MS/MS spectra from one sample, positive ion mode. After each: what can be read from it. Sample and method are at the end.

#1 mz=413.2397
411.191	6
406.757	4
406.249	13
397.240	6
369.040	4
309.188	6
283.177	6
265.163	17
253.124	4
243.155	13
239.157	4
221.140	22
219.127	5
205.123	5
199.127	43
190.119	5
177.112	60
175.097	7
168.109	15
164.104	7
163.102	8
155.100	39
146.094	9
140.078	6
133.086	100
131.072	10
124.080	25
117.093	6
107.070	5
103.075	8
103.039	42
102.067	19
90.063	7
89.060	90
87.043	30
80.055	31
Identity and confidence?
Reads as magnesium adduct ion (MgC15H39N3O6S+). (p = 0.61). Eluted at 3.2 min.

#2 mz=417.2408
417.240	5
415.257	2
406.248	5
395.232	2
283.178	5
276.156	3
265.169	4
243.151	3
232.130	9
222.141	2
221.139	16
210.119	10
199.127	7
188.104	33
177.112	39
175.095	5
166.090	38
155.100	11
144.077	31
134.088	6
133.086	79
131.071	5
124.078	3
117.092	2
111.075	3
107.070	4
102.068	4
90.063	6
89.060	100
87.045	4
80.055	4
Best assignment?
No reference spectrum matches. Formula: undetermined. Fragments with one fitting formula: 89.060 C4H9O2+. Commonly read as 89.060 (polyethylene glycol unit), though other structures fit. Eluted at 3.2 min.

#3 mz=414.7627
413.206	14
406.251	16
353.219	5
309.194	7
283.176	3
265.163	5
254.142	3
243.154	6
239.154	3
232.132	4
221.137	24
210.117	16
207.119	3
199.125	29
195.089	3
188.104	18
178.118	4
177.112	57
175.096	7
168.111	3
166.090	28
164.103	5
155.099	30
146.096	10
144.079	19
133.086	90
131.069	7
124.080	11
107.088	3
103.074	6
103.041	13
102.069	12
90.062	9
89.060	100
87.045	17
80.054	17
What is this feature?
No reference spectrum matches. Formula: undetermined. Fragments with one fitting formula: 146.096 C10H12N+, 89.060 C4H9O2+. Commonly read as 89.060 (polyethylene glycol unit), though other structures fit. Eluted at 3.2 min.

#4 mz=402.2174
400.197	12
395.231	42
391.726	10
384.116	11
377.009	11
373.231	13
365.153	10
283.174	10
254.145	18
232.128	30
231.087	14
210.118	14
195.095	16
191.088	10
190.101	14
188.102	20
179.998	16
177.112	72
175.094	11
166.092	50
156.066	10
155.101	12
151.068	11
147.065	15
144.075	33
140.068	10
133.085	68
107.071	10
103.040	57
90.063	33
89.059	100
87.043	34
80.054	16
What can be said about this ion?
Reads as magnesium adduct ion (MgC12H34N4O9+). (p = 0.68). Eluted at 3.2 min.

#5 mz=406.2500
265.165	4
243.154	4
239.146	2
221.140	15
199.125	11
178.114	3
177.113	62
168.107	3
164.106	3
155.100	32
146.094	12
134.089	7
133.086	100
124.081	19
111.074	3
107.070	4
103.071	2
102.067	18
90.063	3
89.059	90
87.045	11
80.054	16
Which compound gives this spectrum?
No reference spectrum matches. Formula: undetermined. Fragments with one fitting formula: 89.059 C4H9O2+. Commonly read as 89.059 (polyethylene glycol unit), though other structures fit. Eluted at 3.2 min.

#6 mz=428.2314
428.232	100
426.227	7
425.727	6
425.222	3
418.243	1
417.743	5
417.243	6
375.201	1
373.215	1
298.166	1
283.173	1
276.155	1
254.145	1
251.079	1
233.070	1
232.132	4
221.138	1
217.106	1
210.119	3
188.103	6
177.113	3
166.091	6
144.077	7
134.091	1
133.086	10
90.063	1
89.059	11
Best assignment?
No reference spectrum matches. Formula: undetermined. Fragments with one fitting formula: 144.077 C5H10N3O2+, 89.059 C4H9O2+. Commonly read as 89.059 (polyethylene glycol unit), though other structures fit. Eluted at 3.2 min.

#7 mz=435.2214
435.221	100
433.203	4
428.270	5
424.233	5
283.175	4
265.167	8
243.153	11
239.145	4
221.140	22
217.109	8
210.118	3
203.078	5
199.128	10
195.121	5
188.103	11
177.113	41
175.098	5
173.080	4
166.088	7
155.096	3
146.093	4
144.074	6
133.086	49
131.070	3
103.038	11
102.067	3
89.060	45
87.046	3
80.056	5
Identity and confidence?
Ion formula probably C18H36NaO10+. This ion alone may not settle the call. (p = 0.74). Eluted at 3.2 min.
Peak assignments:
89.060 C4H9O2+
131.070 C6H11O3+
173.080 C6H14NaO4+
177.113 C8H17O4+
283.175 C12H27O7+
435.221 C18H36NaO10+ (precursor)

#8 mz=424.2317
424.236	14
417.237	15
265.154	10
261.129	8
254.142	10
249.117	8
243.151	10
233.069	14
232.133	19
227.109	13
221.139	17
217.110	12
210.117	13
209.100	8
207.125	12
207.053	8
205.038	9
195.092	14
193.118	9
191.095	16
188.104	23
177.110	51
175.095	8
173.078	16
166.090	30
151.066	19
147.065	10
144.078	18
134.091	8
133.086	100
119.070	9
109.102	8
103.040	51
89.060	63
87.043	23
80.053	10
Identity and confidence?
Reads as magnesium adduct ion (MgC16H37N4O5Cl+). (p = 0.66). Eluted at 3.2 min.

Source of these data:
Organism: Homo sapiens
Instrument: maXis impact HD
Method: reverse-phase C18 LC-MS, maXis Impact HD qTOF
Extract: 90% ethanol-water
Material: stool (fecal swab)
Dataset: American Gut Phase 1 - Metabolomics
Keywords: human, stool, fecal, metabolome
MassIVE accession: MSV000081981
